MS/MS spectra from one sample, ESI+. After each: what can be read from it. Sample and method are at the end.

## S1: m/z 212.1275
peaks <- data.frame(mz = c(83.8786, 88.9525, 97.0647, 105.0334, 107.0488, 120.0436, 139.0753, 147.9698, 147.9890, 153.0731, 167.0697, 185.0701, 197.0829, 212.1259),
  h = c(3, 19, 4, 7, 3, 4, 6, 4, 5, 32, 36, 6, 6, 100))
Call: Mass differences fit C2H7N to 167.0697. Fragments with one fitting formula: 139.0753 C8H11O2+, 107.0488 C7H7O+, 97.0647 C6H9O+. Formula: undetermined. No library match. RT 150 s.

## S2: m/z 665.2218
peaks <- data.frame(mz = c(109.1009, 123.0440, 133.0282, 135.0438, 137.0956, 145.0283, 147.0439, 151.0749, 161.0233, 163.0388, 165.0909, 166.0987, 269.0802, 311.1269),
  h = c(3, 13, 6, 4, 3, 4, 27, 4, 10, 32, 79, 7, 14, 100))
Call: Tentative formulas, best first: C35H37O13+ (98% of fragment height). Top candidate: [M+H]+ of C35H36O13. Assuming C35H37O13+: fragments: 311.1269 C19H19O4+, 269.0802 C16H13O4+, 165.0909 C10H13O2+, 163.0388 C9H7O3+, 161.0233 C9H5O3+, 147.0439 C9H7O2+, 145.0283 C9H5O2+, 133.0282 C8H5O2+, 123.0440 C7H7O2+. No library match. RT 219 s.

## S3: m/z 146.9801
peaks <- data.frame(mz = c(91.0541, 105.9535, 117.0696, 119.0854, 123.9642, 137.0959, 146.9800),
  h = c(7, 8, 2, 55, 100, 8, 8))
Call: Formula: undetermined. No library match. RT 396 s.

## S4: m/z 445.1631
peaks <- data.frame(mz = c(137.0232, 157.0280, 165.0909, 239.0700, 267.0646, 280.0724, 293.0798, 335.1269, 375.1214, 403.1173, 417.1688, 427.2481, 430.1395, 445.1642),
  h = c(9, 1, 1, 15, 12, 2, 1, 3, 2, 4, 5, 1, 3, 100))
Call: Mass differences fit CO to 417.1688, C3H6 to 403.1173. Tentative formulas, best first: C27H25O6+ (94% of fragment height); C19H29N2O8S+ (91% of fragment height). Assuming C27H25O6+: peaks explained: 417.1688 C26H25O5+, 403.1173 C24H19O6+, 375.1214 C23H19O5+, 335.1269 C21H19O4+, 293.0798 C18H13O4+, 267.0646 C16H11O4+, 239.0700 C15H11O3+, 165.0909 C10H13O2+, 137.0232 C7H5O3+. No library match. RT 204 s.

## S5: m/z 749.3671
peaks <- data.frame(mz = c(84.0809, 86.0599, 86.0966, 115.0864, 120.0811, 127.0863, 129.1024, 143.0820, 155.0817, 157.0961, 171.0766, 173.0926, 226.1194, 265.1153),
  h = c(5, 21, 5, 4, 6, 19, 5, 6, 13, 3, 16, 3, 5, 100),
  ion = c("C5H10N+", "C4H8NO+", "C5H12N+", NA, "C8H10N+", "C6H11N2O+", "C6H13N2O+", NA, "C7H11N2O2+", NA, "C7H11N2O3+", NA, "C13H17NNaO+", "C11H18N2NaO4+"))
Call: [M+Na]+ of C33H54N6O12; best candidate, uncertain: CC1=CC(=O)N(O)CCCC(N)C(=O)OCCC(C)=CC(=O)N(O)CCCC(N)C(=O)OCCC(C)=CC(=O)N(O)CCCC(N)C(=O)OCC1. RT 112 s.
Possible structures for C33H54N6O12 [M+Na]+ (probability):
- CC1=CC(=O)N(O)CCCC(N)C(=O)OCCC(C)=CC(=O)N(O)CCCC(N)C(=O)OCCC(C)=CC(=O)N(O)CCCC(N)C(=O)OCC1, p=0.66
- none of these, p=0.34

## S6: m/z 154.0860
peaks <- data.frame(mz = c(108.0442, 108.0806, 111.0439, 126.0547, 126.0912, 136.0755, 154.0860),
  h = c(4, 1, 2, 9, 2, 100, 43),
  ion = c(NA, NA, NA, "C6H8NO2+ (loss of C2H4)", NA, "C8H10NO+ (loss of H2O)", "C8H12NO2+ (precursor)"))
Call: [M+H]+ of C8H11NO2; best candidate, uncertain: 4-Deoxypyridoxine, Cc1ncc(CO)c(C)c1O. RT 26 s.
Possible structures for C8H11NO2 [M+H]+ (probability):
- 4-Deoxypyridoxine, Cc1ncc(CO)c(C)c1O, p=0.53
- none of these, p=0.47

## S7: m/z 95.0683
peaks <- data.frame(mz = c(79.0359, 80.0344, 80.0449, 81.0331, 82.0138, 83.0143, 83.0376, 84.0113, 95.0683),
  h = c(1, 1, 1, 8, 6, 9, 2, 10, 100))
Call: Tentative composition C6H8N+. What was isolated is the M+1 isotope of that ion. RT 22 s.

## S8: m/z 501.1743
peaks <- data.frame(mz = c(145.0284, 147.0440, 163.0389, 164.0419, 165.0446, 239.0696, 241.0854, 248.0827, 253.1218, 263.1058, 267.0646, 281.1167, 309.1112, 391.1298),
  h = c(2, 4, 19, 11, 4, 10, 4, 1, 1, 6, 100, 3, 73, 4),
  ion = c(NA, "C9H7O2+", "C9H7O3+", NA, NA, "C15H11O3+", NA, NA, NA, "C18H15O2+", "C16H11O4+", NA, "C19H17O4+", NA))
Call: Tentative composition C26H29O10+. RT 153 s.

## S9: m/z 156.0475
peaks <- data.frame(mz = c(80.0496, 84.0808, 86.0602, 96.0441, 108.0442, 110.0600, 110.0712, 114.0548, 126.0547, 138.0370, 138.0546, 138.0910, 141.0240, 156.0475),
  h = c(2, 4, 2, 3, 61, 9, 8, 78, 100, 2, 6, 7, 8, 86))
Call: Mass differences fit CH4S to 108.0442. Fragments with one fitting formula: 110.0712 C5H8N3+, 110.0600 C6H8NO+, 108.0442 C6H6NO+. Formula: undetermined. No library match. RT 32 s.

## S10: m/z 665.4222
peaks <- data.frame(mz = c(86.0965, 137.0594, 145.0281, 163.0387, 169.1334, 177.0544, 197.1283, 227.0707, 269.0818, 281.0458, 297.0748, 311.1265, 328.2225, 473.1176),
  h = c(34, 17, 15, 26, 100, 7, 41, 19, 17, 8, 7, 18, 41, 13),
  ion = c("C5H12N+", "C8H9O2+", "C9H5O2+", "C9H7O3+", "C9H17N2O+", "C10H9O3+", "C10H17N2O2+", "C14H11O3+", "C17H9N4+", NA, "C17H13O5+", "C19H19O4+", "C16H30N3O4+", NA))
Call: Ion C33H57N6O8+, likely [M+H]+ of C33H56N6O8; structure open. This scan alone may not settle the call. RT 201 s.

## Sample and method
Organism: Homo sapiens
Acquired on: Q Exactive
Study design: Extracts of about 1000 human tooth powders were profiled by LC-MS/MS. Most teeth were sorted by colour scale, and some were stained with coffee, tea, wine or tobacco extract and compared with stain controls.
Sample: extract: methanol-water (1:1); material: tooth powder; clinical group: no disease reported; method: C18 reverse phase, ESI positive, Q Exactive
Project: phase2 1000 teeth
Repository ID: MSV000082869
